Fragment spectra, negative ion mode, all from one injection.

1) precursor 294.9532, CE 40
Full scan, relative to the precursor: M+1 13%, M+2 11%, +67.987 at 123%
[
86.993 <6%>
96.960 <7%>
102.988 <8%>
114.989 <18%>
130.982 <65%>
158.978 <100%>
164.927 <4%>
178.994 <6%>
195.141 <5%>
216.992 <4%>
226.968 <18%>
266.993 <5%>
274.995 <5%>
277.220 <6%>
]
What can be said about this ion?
Reads as inorganic or metal-containing ion. Estimated probability 0.80. It comes off at 605 s.

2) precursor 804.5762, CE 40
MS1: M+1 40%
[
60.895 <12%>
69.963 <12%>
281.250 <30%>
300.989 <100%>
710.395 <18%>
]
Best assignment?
The ion is C43H83NO10P-. It comes off at 606 s.

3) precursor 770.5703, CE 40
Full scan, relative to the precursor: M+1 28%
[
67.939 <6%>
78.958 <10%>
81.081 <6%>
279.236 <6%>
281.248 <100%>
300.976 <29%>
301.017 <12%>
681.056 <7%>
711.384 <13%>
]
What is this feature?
Tentative composition C43H81NO8P-. It comes off at 606 s.

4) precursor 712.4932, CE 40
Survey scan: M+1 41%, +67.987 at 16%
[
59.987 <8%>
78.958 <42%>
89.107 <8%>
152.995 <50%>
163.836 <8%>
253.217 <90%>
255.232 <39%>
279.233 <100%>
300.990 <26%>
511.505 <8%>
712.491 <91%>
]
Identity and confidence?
Tentative composition C39H71NO8P-. It comes off at 612 s.

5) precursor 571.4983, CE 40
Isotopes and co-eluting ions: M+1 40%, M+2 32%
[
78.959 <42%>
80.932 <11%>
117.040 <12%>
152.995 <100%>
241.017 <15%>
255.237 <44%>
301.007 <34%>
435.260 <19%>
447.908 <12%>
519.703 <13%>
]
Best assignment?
Tentative composition C34H68ClN2O2-. Another ion of the same compound would help confirm this. Some main peaks are unassigned, so the spectrum may be mixed. It comes off at 608 s.

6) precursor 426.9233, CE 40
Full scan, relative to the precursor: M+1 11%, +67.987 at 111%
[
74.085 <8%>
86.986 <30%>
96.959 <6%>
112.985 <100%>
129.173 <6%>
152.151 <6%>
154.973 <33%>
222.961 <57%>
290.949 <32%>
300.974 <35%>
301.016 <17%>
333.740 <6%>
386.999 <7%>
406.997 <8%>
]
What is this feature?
Reads as inorganic or metal-containing ion. Estimated probability 0.80. It comes off at 608 s.

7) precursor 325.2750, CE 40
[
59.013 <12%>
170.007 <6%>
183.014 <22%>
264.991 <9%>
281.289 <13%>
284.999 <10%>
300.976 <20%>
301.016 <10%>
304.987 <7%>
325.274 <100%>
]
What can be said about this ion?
Tentative composition C20H37O3-. The spectrum may be mixed. It comes off at 612 s.

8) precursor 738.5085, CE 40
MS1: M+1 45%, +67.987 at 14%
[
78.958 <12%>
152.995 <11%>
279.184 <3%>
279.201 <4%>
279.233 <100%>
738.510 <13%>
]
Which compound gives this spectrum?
Tentative composition C41H73NO8P-. This scan alone may not settle the call. It comes off at 614 s.

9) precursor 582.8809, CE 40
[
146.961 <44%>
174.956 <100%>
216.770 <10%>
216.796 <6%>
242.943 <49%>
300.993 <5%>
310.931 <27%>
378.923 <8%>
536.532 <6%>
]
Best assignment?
Reads as inorganic or metal-containing ion. Estimated probability 0.80. The spectrum may be mixed. It comes off at 609 s.

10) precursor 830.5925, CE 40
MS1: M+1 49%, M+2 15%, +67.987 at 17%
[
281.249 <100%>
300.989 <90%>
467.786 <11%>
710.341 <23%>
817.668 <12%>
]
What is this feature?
Tentative composition C45H85NO10P-. It comes off at 614 s.

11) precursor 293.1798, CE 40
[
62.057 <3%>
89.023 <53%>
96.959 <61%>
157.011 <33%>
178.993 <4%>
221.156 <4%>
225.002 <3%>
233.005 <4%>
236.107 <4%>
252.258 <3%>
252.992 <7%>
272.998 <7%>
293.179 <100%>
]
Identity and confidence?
Formula candidates: C14H29O4S- (64% of fragment height). The spectrum may be mixed. It comes off at 610 s.

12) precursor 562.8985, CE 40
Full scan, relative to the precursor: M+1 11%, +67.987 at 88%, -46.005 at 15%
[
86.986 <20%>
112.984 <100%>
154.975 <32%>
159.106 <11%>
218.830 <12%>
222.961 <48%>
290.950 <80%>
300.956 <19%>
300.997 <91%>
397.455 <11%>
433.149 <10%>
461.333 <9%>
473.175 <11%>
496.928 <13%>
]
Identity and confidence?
Reads as inorganic or metal-containing ion. Estimated probability 0.80. It comes off at 607 s.

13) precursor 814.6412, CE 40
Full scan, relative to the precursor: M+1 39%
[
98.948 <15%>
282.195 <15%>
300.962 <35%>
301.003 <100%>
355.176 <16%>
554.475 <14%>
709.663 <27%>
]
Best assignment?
Tentative composition C46H88NO10-. It comes off at 611 s.

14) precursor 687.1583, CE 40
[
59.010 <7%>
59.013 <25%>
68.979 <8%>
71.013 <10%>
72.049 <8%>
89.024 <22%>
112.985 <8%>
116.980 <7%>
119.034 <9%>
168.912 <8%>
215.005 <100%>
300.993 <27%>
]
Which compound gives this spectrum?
No annotation. The spectrum may be mixed. It comes off at 608 s.

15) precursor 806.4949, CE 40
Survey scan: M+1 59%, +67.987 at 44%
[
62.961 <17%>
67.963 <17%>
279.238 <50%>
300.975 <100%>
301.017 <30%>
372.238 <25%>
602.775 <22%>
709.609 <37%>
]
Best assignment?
Tentative composition C42H74NNaO10P-. Another ion of the same compound would help confirm this. It comes off at 611 s.

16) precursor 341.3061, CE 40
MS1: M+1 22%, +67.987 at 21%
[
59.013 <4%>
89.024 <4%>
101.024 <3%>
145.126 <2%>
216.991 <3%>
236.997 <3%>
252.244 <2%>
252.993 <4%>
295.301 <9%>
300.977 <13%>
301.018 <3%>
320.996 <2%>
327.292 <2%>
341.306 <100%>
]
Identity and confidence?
No confident match or formula. It comes off at 609 s.

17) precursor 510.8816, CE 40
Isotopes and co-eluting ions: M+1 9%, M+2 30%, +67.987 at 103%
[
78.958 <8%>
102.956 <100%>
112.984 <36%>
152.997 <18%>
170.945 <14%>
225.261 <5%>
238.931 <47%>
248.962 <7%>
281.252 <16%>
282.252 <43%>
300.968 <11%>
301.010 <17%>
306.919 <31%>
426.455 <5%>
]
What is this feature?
Reads as inorganic or metal-containing ion. Estimated probability 0.80. It comes off at 607 s.

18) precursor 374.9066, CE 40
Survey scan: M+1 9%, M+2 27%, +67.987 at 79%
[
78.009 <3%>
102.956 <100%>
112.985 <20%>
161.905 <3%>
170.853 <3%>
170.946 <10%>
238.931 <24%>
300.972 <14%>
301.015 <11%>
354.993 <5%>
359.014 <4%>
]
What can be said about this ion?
Probably not a sample metabolite as such: salt cluster ion, C5H5O10ClNa5-. This scan alone may not settle the call. Estimated probability 0.95. It comes off at 605 s.

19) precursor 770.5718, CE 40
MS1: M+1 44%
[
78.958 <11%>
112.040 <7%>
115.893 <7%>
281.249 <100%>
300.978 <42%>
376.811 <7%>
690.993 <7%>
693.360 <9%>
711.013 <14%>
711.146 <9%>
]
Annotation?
Tentative composition C43H81NO8P-. It comes off at 607 s.

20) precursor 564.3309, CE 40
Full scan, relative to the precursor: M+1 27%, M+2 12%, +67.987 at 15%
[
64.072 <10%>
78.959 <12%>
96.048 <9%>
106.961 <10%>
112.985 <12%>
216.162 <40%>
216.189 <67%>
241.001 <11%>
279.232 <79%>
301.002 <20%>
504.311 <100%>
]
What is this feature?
The ion is C27H51NO9P-. This scan alone may not settle the call. It comes off at 605 s.

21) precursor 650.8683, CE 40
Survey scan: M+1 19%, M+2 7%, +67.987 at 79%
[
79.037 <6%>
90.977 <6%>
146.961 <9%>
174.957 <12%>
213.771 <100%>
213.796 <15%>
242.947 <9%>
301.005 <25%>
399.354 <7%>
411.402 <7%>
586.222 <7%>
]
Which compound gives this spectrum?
Reads as inorganic or metal-containing ion. Estimated probability 0.65. It comes off at 613 s.

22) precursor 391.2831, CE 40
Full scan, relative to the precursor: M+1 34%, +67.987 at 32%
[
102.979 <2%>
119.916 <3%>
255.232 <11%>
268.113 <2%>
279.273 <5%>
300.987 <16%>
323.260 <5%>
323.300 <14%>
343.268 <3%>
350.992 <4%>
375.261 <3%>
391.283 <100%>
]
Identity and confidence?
Tentative composition C24H39O4-. It comes off at 612 s.

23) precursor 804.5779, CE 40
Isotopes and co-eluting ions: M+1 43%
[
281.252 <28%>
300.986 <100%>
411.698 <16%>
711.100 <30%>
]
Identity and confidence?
Tentative composition C43H83NO10P-. This scan alone may not settle the call. It comes off at 607 s.

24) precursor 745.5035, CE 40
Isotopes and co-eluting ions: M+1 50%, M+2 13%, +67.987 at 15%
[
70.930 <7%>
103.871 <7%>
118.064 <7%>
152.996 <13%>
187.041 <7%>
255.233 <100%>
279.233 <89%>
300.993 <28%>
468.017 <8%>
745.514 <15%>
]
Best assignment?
The ion is C40H74O10P-. This scan alone may not settle the call. It comes off at 613 s.

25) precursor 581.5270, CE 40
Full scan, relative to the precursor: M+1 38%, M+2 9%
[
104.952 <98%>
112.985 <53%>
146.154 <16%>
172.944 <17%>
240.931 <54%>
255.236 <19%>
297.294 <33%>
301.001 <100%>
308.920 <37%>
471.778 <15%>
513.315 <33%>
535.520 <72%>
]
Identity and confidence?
Reads as inorganic or metal-containing ion. Estimated probability 0.80. It comes off at 613 s.

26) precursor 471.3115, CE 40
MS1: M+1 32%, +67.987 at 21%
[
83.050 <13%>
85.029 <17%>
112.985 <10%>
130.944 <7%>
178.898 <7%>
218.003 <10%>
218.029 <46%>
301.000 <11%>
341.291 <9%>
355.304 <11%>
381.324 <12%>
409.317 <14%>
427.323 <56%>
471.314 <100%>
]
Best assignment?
No confident match or formula. It comes off at 605 s.

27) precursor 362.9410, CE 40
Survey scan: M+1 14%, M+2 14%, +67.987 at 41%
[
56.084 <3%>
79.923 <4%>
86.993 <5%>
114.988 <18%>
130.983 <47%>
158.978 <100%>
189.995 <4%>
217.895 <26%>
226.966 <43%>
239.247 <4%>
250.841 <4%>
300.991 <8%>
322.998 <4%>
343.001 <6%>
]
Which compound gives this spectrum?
Reads as inorganic or metal-containing ion. Estimated probability 0.80. It comes off at 605 s.

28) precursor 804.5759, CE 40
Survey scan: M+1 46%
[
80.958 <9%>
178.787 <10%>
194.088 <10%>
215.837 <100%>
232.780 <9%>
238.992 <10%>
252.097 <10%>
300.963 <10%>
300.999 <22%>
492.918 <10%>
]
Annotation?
Tentative composition C43H83NO10P-. Some main peaks are unassigned, so the spectrum may be mixed. It comes off at 611 s.

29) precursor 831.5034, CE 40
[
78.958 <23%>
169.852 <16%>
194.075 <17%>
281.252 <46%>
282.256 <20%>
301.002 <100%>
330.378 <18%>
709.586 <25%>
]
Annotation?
The ion is C43H76O13P-. This scan alone may not settle the call. The spectrum may be mixed. It comes off at 611 s.

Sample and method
Species: Triticum aestivum
Instrument: Thermo Q Exactive HF-X Orbitrap
Strain: Zhengmai 7698
Method: negative polarity, C18
Material: grain
Extract: 80% methanol
Sample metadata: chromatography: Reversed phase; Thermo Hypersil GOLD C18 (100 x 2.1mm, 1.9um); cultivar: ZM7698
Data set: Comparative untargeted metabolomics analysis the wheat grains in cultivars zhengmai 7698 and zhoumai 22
